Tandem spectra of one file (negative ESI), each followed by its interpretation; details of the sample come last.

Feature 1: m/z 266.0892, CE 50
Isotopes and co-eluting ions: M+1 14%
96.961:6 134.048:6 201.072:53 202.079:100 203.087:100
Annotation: Ion formula probably C10H12N5O4-. Some main peaks are unassigned, so the spectrum may be mixed. Retention 6.6 min.

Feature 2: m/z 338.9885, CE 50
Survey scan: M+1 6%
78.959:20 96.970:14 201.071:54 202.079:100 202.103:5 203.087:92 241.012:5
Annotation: Ion formula probably C6H13O12P2-. Some main peaks are unassigned, so the spectrum may be mixed. Retention 6.6 min.

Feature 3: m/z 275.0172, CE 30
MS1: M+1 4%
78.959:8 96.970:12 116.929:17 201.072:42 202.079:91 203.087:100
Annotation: The ion is C6H12O10P-. Some main peaks are unassigned, so the spectrum may be mixed. Retention 6.6 min.

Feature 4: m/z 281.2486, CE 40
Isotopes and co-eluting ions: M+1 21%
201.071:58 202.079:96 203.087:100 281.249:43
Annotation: The ion is C18H33O2-. Some main peaks are unassigned, so the spectrum may be mixed. Retention 6.7 min.

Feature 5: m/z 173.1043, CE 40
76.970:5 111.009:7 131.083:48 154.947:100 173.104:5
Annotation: [M-H]- of C6H14N4O2, probably Arginine, NC(N)=NCCCC(N)C(=O)O. Some main peaks are unassigned, so the spectrum may be mixed. The spectrum may be mixed. Retention 6.6 min.

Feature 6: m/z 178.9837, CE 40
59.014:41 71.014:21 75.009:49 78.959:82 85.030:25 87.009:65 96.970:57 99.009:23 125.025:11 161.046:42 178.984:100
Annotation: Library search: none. Formula: undetermined. By mass alone: 75.009 C2H3O3-. The spectrum may be mixed. Retention 6.7 min.

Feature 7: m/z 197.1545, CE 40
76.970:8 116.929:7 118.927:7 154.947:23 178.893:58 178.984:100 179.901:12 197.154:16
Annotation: Ion formula probably C12H21O2-. Some main peaks are unassigned, so the spectrum may be mixed. The spectrum may be mixed. Retention 6.7 min.

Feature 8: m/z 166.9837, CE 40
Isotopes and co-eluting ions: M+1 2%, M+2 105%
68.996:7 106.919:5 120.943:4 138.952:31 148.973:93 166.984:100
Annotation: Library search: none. Formula: undetermined. Precursor loses H2O to 148.973, C2H4 to 138.952. Retention 6.7 min.

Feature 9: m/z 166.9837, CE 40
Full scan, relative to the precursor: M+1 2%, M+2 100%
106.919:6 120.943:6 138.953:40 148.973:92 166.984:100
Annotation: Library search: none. Formula candidates: C4H7O3S2- (score 0.60, explains 65%). The first would be C4H8O3S2 as [M-H]-. If C4H7O3S2-: main product ions: 148.973 C4H5O2S2-, 138.953 C2H3O3S2-, 120.943 C2HO2S2-. Precursor loses H2O to 148.973, C2H4 to 138.953. Retention 6.6 min.

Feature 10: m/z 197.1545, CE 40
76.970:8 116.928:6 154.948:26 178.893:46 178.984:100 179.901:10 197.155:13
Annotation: Ion formula probably C12H21O2-. Some main peaks are unassigned, so the spectrum may be mixed. The spectrum may be mixed. Retention 6.6 min.

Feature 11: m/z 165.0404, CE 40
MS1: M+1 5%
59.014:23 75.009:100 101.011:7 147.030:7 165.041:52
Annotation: Tentatively Xylonic acid, O=C(O)C(O)C(O)C(O)CO (C5H10O6, [M-H]-). (p = 0.54). Retention 6.6 min.
Chance of each structure for C5H10O6 [M-H]-: Xylonic acid, O=C(O)C(O)C(O)C(O)CO (54%); not listed (46%)
Peak assignments: 59.014 = C2H3O2-; 75.009 = C2H3O3-; 147.030 = C5H7O5-; 165.041 = C5H9O6- precursor

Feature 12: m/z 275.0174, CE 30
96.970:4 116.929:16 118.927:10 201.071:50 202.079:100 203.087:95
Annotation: The ion is C6H12O10P-. Some main peaks are unassigned, so the spectrum may be mixed. The spectrum may be mixed. Retention 6.7 min.

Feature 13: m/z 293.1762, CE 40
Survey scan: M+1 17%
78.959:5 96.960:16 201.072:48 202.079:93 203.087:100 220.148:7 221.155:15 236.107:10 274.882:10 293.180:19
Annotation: Ion formula probably C17H25O4-. Some main peaks are unassigned, so the spectrum may be mixed. Retention 6.7 min.

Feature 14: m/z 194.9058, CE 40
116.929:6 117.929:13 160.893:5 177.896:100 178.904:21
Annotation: Reads as inorganic or metal-containing ion. (p = 0.80). Retention 6.6 min.

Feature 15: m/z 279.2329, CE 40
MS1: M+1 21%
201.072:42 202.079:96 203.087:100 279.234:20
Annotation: Ion formula probably C18H31O2-. Some main peaks are unassigned, so the spectrum may be mixed. Retention 6.6 min.

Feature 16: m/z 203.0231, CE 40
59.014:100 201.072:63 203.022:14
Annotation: Reads as inorganic or metal-containing ion. A better scan would help confirm this. (p = 0.78) The spectrum may be mixed. Retention 6.7 min.

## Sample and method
Acquired on: Thermo Orbitrap Exploris 120
Run type: pooled QC
This injection: material: Colon; chromatography: HILIC; Premier ZHILIC column (2.1 × 100 mm, 1.7 μm)
Title: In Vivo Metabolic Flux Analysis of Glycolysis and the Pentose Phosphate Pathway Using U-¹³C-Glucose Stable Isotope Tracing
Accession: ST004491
